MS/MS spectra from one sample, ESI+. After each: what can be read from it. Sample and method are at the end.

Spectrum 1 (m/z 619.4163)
strong (>30%): 619.4157 [precursor]
weak (<5%): 327.2497 [C17H36NaO4+] 328.2531 381.2619 [C22H37O5+] 493.3484 [C27H50NaO6+] 494.3504 517.3466 [C29H50NaO6+] 562.3445 [C30H51NaO8+•] 563.3528 [C30H52NaO8+ (C4H8 lost)] 564.3565
Call: Ion formula probably C34H60NaO8+. It comes off at 11.3 min.

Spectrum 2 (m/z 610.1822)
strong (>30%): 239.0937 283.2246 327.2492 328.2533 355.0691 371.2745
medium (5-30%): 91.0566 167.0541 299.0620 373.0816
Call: Reads as siloxane background ion. A better scan would help confirm this. It comes off at 11.7 min.

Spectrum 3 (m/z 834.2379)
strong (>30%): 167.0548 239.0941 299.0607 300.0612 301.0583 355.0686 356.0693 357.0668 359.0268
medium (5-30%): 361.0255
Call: No annotation. It comes off at 12.2 min.

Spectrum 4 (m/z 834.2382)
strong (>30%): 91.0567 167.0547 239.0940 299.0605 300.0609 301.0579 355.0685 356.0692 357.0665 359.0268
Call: No annotation. It comes off at 12.4 min.

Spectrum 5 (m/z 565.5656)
strong (>30%): 282.2782 [C18H36NO+] 299.3049 [C18H39N2O+] 310.3093 [C20H40NO+]
medium (5-30%): 281.2945 [C18H37N2+] 283.2817 309.3256 [C20H41N2+] 311.3129 327.3361 [C20H43N2O+]
weak (<5%): 328.3394
Call: [M+H]+ of C36H72N2O2; probably N-[2-(hexadecanoylamino)ethyl]octadecanamide, CCCCCCCCCCCCCCCCCC(=O)NCCNC(=O)CCCCCCCCCCCCCCC or a near isomer. Likely class: Fatty Acyls. It comes off at 12.4 min.
Possible structures for C36H72N2O2 [M+H]+ (probability): N-[2-(hexadecanoylamino)ethyl]octadecanamide, CCCCCCCCCCCCCCCCCC(=O)NCCNC(=O)CCCCCCCCCCCCCCC, p=0.73; not listed, p=0.27

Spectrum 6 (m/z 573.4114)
strong (>30%): 281.2078 [C15H30NaO3+] 573.4102 [precursor]
medium (5-30%): 259.1297 [C14H20NaO3+] 282.2112
weak (<5%): 283.2233 [C15H32NaO3+]
Call: Ion formula probably C33H58NaO6+. This ion alone may not settle the call. It comes off at 12.5 min.

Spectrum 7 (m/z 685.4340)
strong (>30%): 685.4333 [precursor]
weak (<5%): 327.2505 670.4092 [C41H60NaO4P+•]
Call: [M+Na]+ of C42H63O4P, probably Tris(2,4-di-tert-butylphenyl)phosphate, CC(C)(C)c1ccc(OP(=O)(Oc2ccc(C(C)(C)C)cc2C(C)(C)C)Oc2ccc(C(C)(C)C)cc2C(C)(C)C)c(C(C)(C)C)c1. This ion alone may not settle the call. It comes off at 12.5 min.

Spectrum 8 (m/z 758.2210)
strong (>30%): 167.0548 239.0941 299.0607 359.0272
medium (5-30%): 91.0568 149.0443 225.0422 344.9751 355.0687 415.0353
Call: Reads as siloxane background ion. It comes off at 12.6 min.

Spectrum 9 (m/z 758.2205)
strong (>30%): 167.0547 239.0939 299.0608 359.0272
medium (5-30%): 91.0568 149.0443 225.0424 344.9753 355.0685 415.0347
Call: Reads as siloxane background ion. It comes off at 12.7 min.

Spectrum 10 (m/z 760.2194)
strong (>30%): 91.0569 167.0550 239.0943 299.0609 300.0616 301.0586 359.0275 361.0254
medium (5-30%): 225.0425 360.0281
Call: Reads as siloxane background ion. It comes off at 12.7 min.

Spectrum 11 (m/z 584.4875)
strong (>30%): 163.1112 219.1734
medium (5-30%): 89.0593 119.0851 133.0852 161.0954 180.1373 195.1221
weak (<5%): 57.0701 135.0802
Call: Tentative formulas, best first: C34H66NO6+ (80% of fragment height). The first would be C34H62O6 as [M+NH4]+. Under C34H66NO6+: assigned ions: 219.1734 C15H23O+, 195.1221 C8H19O5+, 180.1373 C11H18NO+, 163.1112 C11H15O+, 161.0954 C11H13O+, 135.0802 C9H11O+, 119.0851 C9H11+, 57.0701 C4H9+. It comes off at 12.8 min.

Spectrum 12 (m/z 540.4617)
strong (>30%): 163.1112 [C11H15O+] 219.1736 [C15H23O+]
medium (5-30%): 151.0961 [C6H15O4+] 161.0958 [C11H13O+] 180.1374 [C11H18NO+]
weak (<5%): 89.0591 256.2631 [C16H34NO+]
Call: Ion formula probably C32H62NO5+. It comes off at 13.0 min.
Possible structures for C32H58O5 [M+NH4]+ (probability): CCCCCCCCCCCOCCOCCOCCOCc1cc(C(C)(C)C)c(O)c(C(C)(C)C)c1 (in silico), p=0.13; not listed, p=0.87

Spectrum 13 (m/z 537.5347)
strong (>30%): 282.2783 [C18H36NO+] 299.3049 [C18H39N2O+]
medium (5-30%): 281.2945 [C18H37N2+]
Call: [M+H]+ of C34H68N2O2; probably N-[2-(hexadecanoylamino)ethyl]hexadecanamide, CCCCCCCCCCCCCCCC(=O)NCCNC(=O)CCCCCCCCCCCCCCC or a near isomer. Likely class: Fatty Acyls. It comes off at 13.1 min.
Possible structures for C34H68N2O2 [M+H]+ (probability): N-[2-(hexadecanoylamino)ethyl]hexadecanamide, CCCCCCCCCCCCCCCC(=O)NCCNC(=O)CCCCCCCCCCCCCCC, p=0.73; 2-hexyl-N-[2-(2-hexyldecanoylamino)ethyl]decanamide, CCCCCCCCC(CCCCCC)C(=O)NCCNC(=O)C(CCCCCC)CCCCCCCC, p=0.04; not listed, p=0.23

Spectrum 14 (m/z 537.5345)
strong (>30%): 282.2782 [C18H36NO+] 299.3049 [C18H39N2O+]
medium (5-30%): 281.2941 [C18H37N2+] 283.2212
Call: [M+H]+ of C34H68N2O2; probably N-[2-(hexadecanoylamino)ethyl]hexadecanamide, CCCCCCCCCCCCCCCC(=O)NCCNC(=O)CCCCCCCCCCCCCCC or a near isomer. Likely class: Fatty Acyls. It comes off at 13.1 min.
Possible structures for C34H68N2O2 [M+H]+ (probability): N-[2-(hexadecanoylamino)ethyl]hexadecanamide, CCCCCCCCCCCCCCCC(=O)NCCNC(=O)CCCCCCCCCCCCCCC, p=0.71; 2-hexyl-N-[2-(2-hexyldecanoylamino)ethyl]decanamide, CCCCCCCCC(CCCCCC)C(=O)NCCNC(=O)C(CCCCCC)CCCCCCCC, p=0.04; not listed, p=0.25

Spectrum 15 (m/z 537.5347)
strong (>30%): 282.2784 [C18H36NO+] 299.3050 [C18H39N2O+]
medium (5-30%): 281.2946 [C18H37N2+]
Call: [M+H]+ of C34H68N2O2; probably N-[2-(hexadecanoylamino)ethyl]hexadecanamide, CCCCCCCCCCCCCCCC(=O)NCCNC(=O)CCCCCCCCCCCCCCC or a near isomer. Likely class: Fatty Acyls. It comes off at 13.3 min.
Possible structures for C34H68N2O2 [M+H]+ (probability): N-[2-(hexadecanoylamino)ethyl]hexadecanamide, CCCCCCCCCCCCCCCC(=O)NCCNC(=O)CCCCCCCCCCCCCCC, p=0.73; 2-hexyl-N-[2-(2-hexyldecanoylamino)ethyl]decanamide, CCCCCCCCC(CCCCCC)C(=O)NCCNC(=O)C(CCCCCC)CCCCCCCC, p=0.04; not listed, p=0.23

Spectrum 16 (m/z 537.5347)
strong (>30%): 282.2784 [C18H36NO+] 299.3048 [C18H39N2O+]
medium (5-30%): 281.2944 [C18H37N2+]
Call: [M+H]+ of C34H68N2O2; probably N-[2-(hexadecanoylamino)ethyl]hexadecanamide, CCCCCCCCCCCCCCCC(=O)NCCNC(=O)CCCCCCCCCCCCCCC or a near isomer. It comes off at 13.6 min.
Possible structures for C34H68N2O2 [M+H]+ (probability): N-[2-(hexadecanoylamino)ethyl]hexadecanamide, CCCCCCCCCCCCCCCC(=O)NCCNC(=O)CCCCCCCCCCCCCCC, p=0.73; 2-hexyl-N-[2-(2-hexyldecanoylamino)ethyl]decanamide, CCCCCCCCC(CCCCCC)C(=O)NCCNC(=O)C(CCCCCC)CCCCCCCC, p=0.04; not listed, p=0.23

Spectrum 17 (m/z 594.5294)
strong (>30%): 87.0436 [C4H7O2+] 103.0749 [C5H11O2+]
medium (5-30%): 59.0494 [C3H7O+] 71.0852 [C5H11+] 85.1008 [C6H13+] 89.0593 119.0697 [C5H11O3+] 147.1013 [C7H15O3+] 151.0957 [C6H15O4+] 163.0958 [C7H15O4+]
Call: Likely formula C33H68O7 ([M+NH4]+, ion C33H72NO7+). It comes off at 13.9 min.

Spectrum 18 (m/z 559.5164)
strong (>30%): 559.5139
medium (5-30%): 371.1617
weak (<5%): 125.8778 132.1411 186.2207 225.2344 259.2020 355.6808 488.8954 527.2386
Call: Ion formula probably C34H68N2NaO2+. This ion alone may not settle the call. It comes off at 13.9 min.

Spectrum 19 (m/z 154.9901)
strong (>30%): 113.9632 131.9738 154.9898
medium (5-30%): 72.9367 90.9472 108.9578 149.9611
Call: Reads as inorganic or metal-containing ion. It comes off at 14.0 min.

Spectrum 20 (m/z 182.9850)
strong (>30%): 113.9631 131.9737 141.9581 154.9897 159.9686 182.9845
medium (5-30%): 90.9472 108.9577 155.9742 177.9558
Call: Reads as inorganic or metal-containing ion. It comes off at 14.0 min.

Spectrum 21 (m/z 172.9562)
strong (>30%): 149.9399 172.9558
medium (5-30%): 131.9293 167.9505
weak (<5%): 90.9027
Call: Reads as inorganic or metal-containing ion. It comes off at 14.0 min.

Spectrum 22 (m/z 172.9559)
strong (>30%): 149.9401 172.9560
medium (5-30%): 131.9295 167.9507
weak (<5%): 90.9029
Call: Reads as inorganic or metal-containing ion. It comes off at 14.0 min.

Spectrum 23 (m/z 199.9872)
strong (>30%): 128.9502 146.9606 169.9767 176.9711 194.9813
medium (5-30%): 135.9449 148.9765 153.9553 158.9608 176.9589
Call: Reads as inorganic or metal-containing ion. It comes off at 14.1 min.

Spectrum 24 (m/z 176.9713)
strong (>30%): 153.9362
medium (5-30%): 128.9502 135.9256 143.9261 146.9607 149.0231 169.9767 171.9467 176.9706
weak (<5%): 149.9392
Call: Reads as inorganic or metal-containing ion. It comes off at 14.1 min.

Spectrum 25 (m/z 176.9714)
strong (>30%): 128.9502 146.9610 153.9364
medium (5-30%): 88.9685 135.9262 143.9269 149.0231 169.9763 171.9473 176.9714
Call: Reads as inorganic or metal-containing ion. It comes off at 14.1 min.

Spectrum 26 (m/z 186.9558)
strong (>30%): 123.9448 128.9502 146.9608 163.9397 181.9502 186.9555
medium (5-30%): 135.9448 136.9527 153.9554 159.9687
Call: Reads as inorganic or metal-containing ion. It comes off at 14.1 min.

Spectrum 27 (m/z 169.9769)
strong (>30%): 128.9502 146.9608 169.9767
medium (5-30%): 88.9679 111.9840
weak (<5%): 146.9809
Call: Reads as inorganic or metal-containing ion. It comes off at 14.2 min.

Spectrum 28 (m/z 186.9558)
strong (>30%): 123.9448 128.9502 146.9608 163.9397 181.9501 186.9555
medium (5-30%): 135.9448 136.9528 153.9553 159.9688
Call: Reads as inorganic or metal-containing ion. It comes off at 14.2 min.

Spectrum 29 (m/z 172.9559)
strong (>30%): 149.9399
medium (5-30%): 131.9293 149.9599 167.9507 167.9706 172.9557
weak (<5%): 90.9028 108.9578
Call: Reads as inorganic or metal-containing ion. It comes off at 14.2 min.

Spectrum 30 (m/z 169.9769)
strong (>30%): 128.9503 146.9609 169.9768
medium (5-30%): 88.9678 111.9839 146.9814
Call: Reads as inorganic or metal-containing ion. It comes off at 14.2 min.

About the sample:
Source given for the study: environmental samples
Acquired on: Q Exactive
Sample: material: deep seawater dissolved organic matter; setting: GOSHIP cruise, Pacific, deep water (>500 m)
Study: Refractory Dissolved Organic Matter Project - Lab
